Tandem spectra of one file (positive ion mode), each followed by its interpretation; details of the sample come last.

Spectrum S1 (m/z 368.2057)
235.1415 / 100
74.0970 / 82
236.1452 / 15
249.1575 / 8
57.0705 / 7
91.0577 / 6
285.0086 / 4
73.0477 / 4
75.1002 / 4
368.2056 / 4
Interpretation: Small ions: 74.0970 C4H12N+, 57.0705 C4H9+. Formula candidates: C19H30NO6+ (65% of fragment height). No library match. It comes off at 270 s.

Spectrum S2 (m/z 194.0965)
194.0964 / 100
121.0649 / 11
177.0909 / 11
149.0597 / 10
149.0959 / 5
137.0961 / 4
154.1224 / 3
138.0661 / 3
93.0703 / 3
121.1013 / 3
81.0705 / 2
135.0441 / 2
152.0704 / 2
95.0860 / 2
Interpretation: Small ions: 93.0703 C7H9+. Formula: undetermined. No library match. It comes off at 271 s.

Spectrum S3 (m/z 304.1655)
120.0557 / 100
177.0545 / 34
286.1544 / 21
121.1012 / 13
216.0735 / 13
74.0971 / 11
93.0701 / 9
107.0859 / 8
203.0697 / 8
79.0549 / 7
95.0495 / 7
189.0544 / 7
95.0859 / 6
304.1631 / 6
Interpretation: Best ion formula, uncertain: C16H22N3O3+. Confidence 0.74. It comes off at 271 s.
Peak formulas, by exact mass: 74.0971: C4H12N+ | 79.0549: C6H7+ | 93.0701: C7H9+ | 95.0495: C6H7O+ | 95.0859: C7H11+ | 107.0859: C8H11+ loss of C8H11N3O3 | 120.0557: C6H6N3+ loss of C10H16O3 | 121.1012: C9H13+ loss of C7H9N3O3 | 177.0545: C10H9O3+ loss of C6H13N3 | 189.0544: C11H9O3+ loss of C5H13N3 | 304.1631: precursor

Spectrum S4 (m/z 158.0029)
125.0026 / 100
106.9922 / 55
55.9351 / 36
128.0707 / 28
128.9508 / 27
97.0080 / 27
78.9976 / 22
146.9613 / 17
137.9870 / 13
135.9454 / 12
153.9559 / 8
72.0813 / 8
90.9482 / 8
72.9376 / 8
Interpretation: Formula: undetermined. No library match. It comes off at 271 s.

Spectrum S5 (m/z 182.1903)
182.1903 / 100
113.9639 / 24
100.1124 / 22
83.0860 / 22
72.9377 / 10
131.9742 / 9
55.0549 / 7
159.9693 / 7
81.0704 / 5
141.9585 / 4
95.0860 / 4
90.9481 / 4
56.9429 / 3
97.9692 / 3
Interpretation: The ion is C12H24N+. It comes off at 272 s.

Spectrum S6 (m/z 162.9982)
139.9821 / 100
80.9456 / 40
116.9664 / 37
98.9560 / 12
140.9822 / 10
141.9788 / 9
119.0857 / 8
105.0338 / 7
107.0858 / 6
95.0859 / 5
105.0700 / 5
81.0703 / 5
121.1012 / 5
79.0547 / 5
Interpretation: Reads as inorganic or metal-containing ion. A better scan would help confirm this. Confidence 0.78. It comes off at 273 s.

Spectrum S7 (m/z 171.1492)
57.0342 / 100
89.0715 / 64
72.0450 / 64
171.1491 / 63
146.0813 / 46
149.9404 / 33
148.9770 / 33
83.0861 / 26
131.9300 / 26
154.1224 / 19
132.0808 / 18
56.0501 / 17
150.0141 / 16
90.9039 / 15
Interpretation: Likely formula C9H18N2O ([M+H]+, ion C9H19N2O+). Confidence 0.80. It comes off at 273 s.
Peak formulas, by exact mass: 56.0501: C3H6N+ loss of C6H13NO | 57.0342: C3H5O+ loss of C6H14N2 | 72.0450: C3H6NO+ loss of C6H13N | 83.0861: C6H11+ loss of C3H8N2O | 89.0715: C3H9N2O+ loss of C6H10 | 154.1224: C9H16NO+ loss of NH3 | 171.1491: precursor

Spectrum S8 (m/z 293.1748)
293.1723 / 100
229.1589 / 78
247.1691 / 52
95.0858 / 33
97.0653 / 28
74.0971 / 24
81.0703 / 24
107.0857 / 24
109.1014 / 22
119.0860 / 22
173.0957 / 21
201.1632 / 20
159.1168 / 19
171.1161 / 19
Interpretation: Losses from the precursor: CH2O2 + H2O to 229.1589. Small ions: 119.0860 C9H11+, 109.1014 C8H13+, 107.0857 C8H11+, 97.0653 C6H9O+, 95.0858 C7H11+, 81.0703 C6H9+, 74.0971 C4H12N+. Formula: undetermined. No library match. It comes off at 275 s.

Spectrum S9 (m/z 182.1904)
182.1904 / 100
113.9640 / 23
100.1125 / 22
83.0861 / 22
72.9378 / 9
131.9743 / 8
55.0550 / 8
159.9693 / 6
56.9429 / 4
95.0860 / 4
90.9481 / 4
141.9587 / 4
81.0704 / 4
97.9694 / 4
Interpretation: The ion is C12H24N+. It comes off at 277 s.

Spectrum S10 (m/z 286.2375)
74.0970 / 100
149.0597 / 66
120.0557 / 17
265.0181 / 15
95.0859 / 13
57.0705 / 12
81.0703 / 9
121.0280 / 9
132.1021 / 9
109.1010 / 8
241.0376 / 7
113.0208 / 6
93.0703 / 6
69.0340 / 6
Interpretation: Likely formula C16H31NO3 ([M+H]+, ion C16H32NO3+). Confidence 0.73. It comes off at 277 s.
Peak formulas, by exact mass: 57.0705: C4H9+ | 69.0340: C4H5O+ | 74.0970: C4H12N+ | 81.0703: C6H9+ | 93.0703: C7H9+ loss of C9H23NO3 | 95.0859: C7H11+ loss of C9H21NO3 | 109.1010: C8H13+ loss of C8H19NO3 | 132.1021: C6H14NO2+ loss of C10H18O

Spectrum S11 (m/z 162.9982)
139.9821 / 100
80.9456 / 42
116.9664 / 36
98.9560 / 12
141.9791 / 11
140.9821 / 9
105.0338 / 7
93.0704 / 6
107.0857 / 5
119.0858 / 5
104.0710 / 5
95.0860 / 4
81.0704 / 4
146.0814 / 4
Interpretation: Reads as inorganic or metal-containing ion. Confidence 0.80. It comes off at 279 s.

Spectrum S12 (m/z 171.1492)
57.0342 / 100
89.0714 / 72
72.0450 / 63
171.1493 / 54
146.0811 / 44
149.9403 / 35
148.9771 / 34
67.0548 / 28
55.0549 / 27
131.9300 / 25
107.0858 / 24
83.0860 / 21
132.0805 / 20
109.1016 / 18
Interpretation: Likely formula C9H18N2O ([M+H]+, ion C9H19N2O+). Confidence 0.78. It comes off at 279 s.
Peak formulas, by exact mass: 55.0549: C4H7+ loss of C5H12N2O | 57.0342: C3H5O+ loss of C6H14N2 | 67.0548: C5H7+ loss of C4H12N2O | 72.0450: C3H6NO+ loss of C6H13N | 83.0860: C6H11+ loss of C3H8N2O | 89.0714: C3H9N2O+ loss of C6H10 | 107.0858: C8H11+ loss of CH8N2O | 109.1016: C8H13+ loss of CH6N2O | 171.1493: precursor

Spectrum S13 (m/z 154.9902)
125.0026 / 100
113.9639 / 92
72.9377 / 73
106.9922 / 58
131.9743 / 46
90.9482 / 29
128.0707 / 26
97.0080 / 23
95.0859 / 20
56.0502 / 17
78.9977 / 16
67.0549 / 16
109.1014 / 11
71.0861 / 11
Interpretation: Reads as iron adduct ion (FeC4H7N2O+). Confidence 0.90. It comes off at 280 s.

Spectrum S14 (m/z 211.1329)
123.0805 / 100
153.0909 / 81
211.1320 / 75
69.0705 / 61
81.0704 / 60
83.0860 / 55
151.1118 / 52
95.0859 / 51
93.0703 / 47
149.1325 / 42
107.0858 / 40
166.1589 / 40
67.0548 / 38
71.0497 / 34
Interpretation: Losses from the precursor: C2H4O2 to 151.1118. Small ions: 149.1325 C11H17+, 123.0805 C8H11O+, 107.0858 C8H11+, 95.0859 C7H11+, 93.0703 C7H9+, 83.0860 C6H11+, 81.0704 C6H9+, 71.0497 C4H7O+, 69.0705 C5H9+, 67.0548 C5H7+. Formula: undetermined. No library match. It comes off at 281 s.

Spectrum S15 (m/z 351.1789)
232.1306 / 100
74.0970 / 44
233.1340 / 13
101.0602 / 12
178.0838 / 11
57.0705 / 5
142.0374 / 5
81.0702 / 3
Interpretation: Small ions: 101.0602 C5H9O2+, 74.0970 C4H12N+, 57.0705 C4H9+. Formula: undetermined. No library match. It comes off at 283 s.

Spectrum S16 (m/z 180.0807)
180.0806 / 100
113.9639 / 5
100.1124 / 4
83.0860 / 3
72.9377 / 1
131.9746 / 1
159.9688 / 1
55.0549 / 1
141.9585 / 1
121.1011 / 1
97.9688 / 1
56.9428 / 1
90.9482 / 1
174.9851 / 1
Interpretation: Small ions: 100.1124 C6H14N+, 83.0860 C6H11+. Formula: undetermined. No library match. It comes off at 284 s.

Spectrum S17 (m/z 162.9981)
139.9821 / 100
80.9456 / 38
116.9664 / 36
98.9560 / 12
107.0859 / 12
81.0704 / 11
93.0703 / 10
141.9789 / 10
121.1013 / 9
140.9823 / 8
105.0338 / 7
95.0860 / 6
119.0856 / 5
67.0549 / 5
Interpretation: Reads as inorganic or metal-containing ion. A better scan would help confirm this. Confidence 0.78. It comes off at 284 s.

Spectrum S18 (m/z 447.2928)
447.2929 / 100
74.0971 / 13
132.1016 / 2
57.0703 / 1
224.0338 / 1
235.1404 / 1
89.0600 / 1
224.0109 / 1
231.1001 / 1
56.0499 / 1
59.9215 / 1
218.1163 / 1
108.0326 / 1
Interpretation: The ion is C21H44NaO8+. Another ion of the same compound would help confirm this. It comes off at 285 s.

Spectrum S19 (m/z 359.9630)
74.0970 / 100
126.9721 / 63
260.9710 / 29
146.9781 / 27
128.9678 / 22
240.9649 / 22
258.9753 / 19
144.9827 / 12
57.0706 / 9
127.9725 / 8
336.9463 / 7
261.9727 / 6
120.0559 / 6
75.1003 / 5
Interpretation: Reads as inorganic or metal-containing ion. Confidence 0.80. It comes off at 285 s.

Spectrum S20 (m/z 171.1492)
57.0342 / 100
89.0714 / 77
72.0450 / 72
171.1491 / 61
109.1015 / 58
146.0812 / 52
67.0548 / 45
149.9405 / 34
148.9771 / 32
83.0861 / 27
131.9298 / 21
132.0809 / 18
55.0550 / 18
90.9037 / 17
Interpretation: Likely formula C9H18N2O ([M+H]+, ion C9H19N2O+). Confidence 0.79. It comes off at 285 s.
Peak formulas, by exact mass: 55.0550: C4H7+ loss of C5H12N2O | 57.0342: C3H5O+ loss of C6H14N2 | 67.0548: C5H7+ loss of C4H12N2O | 72.0450: C3H6NO+ loss of C6H13N | 83.0861: C6H11+ loss of C3H8N2O | 89.0714: C3H9N2O+ loss of C6H10 | 109.1015: C8H13+ loss of CH6N2O | 171.1491: precursor

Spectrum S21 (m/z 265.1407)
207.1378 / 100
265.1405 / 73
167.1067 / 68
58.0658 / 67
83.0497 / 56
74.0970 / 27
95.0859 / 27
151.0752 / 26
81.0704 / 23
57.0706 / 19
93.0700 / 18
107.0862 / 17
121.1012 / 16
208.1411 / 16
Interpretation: Small ions: 121.1012 C9H13+, 107.0862 C8H11+, 95.0859 C7H11+, 93.0700 C7H9+, 83.0497 C5H7O+, 81.0704 C6H9+, 74.0970 C4H12N+, 58.0658 C3H8N+. Formula: undetermined. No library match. It comes off at 285 s.

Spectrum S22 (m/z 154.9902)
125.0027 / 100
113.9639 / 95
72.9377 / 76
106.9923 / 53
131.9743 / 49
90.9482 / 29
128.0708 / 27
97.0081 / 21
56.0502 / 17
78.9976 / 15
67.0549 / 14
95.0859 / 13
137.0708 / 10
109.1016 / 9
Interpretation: Reads as iron adduct ion (FeC4H7N2O+). Confidence 0.90. It comes off at 286 s.

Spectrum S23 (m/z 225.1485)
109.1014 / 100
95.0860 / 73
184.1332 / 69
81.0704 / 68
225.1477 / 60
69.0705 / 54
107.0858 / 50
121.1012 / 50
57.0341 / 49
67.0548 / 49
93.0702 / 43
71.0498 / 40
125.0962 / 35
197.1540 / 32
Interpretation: Losses from the precursor: CO to 197.1540. Small ions: 125.0962 C8H13O+, 121.1012 C9H13+, 109.1014 C8H13+, 107.0858 C8H11+, 95.0860 C7H11+, 93.0702 C7H9+, 81.0704 C6H9+, 71.0498 C4H7O+, 69.0705 C5H9+, 67.0548 C5H7+, 57.0341 C3H5O+. Formula: undetermined. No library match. It comes off at 286 s.

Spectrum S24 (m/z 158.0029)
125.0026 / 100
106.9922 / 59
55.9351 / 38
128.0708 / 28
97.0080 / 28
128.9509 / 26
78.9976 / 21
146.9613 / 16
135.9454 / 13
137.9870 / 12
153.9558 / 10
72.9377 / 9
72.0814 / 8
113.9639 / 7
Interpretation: Formula: undetermined. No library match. It comes off at 287 s.

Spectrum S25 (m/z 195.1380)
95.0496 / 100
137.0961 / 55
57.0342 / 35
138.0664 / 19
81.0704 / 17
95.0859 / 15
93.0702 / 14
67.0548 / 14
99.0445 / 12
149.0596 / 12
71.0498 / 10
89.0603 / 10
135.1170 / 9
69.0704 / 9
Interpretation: Likely formula C12H18O2 ([M+H]+, ion C12H19O2+). Confidence 0.87. It comes off at 287 s.
Peak formulas, by exact mass: 57.0342: C3H5O+ loss of C9H14O | 67.0548: C5H7+ loss of C7H12O2 | 69.0704: C5H9+ loss of C7H10O2 | 71.0498: C4H7O+ loss of C8H12O | 81.0704: C6H9+ loss of C6H10O2 | 93.0702: C7H9+ loss of C5H10O2 | 95.0496: C6H7O+ loss of C6H12O | 95.0859: C7H11+ loss of C5H8O2 | 99.0445: C5H7O2+ loss of C7H12 | 135.1170: C10H15+ loss of C2H4O2 | 137.0961: C9H13O+ loss of C3H6O

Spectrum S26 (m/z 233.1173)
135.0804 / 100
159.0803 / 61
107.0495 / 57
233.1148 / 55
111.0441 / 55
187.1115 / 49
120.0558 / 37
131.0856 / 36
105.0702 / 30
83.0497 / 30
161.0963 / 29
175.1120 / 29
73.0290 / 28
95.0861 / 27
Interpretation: Losses from the precursor: CH2O2 to 187.1115. Small ions: 161.0963 C11H13O+, 135.0804 C9H11O+, 131.0856 C10H11+, 111.0441 C6H7O2+, 107.0495 C7H7O+, 105.0702 C8H9+, 95.0861 C7H11+, 83.0497 C5H7O+, 73.0290 C3H5O2+. Formula: undetermined. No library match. It comes off at 287 s.

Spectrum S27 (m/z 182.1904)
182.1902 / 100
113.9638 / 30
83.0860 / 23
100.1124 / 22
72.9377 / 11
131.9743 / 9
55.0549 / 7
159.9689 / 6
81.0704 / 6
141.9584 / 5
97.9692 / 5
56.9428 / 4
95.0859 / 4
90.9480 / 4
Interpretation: The ion is C12H24N+. It comes off at 287 s.

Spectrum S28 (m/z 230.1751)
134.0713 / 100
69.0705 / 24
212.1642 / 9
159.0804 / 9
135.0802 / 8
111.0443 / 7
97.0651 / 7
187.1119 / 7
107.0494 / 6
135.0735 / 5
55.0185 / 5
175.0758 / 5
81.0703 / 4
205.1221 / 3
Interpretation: Best ion formula, uncertain: C12H24NO3+. It comes off at 288 s.

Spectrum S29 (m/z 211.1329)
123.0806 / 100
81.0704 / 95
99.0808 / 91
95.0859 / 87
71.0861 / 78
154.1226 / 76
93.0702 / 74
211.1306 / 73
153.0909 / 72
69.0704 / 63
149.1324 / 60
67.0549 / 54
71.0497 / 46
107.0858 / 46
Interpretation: Small ions: 123.0806 C8H11O+, 107.0858 C8H11+, 99.0808 C6H11O+, 95.0859 C7H11+, 93.0702 C7H9+, 81.0704 C6H9+, 71.0861 C5H11+, 71.0497 C4H7O+, 69.0704 C5H9+, 67.0549 C5H7+. Formula: undetermined. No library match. It comes off at 289 s.

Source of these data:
Source given for the study: environmental samples
Instrument: Q Exactive HF
Preparation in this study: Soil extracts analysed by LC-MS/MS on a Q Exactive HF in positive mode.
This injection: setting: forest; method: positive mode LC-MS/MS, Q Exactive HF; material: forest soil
Dataset: Tuebingen Forest Soil Meta-Metabolome
Keywords: Soil, Meta-Metabolome
MassIVE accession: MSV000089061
